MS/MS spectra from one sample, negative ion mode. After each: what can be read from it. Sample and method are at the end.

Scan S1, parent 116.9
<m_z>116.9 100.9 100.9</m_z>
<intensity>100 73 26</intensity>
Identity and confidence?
Likely inorganic or metal-containing ion. A better scan would help confirm this. Elutes at 13.6 min.

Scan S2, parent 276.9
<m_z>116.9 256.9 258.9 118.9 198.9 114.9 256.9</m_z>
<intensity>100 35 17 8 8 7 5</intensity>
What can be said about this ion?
Likely inorganic or metal-containing ion. A better scan would help confirm this. Elutes at 11.7 min.

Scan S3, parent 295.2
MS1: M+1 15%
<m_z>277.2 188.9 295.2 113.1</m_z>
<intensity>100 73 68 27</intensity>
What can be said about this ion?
Likely formula C18H32O3 ([M-H]-, ion C18H31O3-). A better scan would help confirm this. Elutes at 6.7 min.

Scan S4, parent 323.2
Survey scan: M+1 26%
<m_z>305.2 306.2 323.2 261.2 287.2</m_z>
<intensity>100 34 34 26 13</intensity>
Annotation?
Best ion formula, uncertain: C19H31O4-. This spectrum alone may not be enough to confirm it. Elutes at 6.8 min.

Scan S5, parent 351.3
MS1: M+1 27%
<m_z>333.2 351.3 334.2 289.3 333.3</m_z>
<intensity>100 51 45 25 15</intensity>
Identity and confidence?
Best ion formula, uncertain: C21H35O4-. Another ion of the same compound would help confirm this. Elutes at 7.5 min.

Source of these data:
Source: Asparagopsis taxiformis
Acquired on: Bruker timsTOF
Sample: sampling year: 2022; time: Winter; material: gametophyte thalli; chromatography: Reversed phase; Phenomenex Kinetex C18 (50 x 2.1mm,1.7um); fractiontype: H'; temp: 21
Dataset: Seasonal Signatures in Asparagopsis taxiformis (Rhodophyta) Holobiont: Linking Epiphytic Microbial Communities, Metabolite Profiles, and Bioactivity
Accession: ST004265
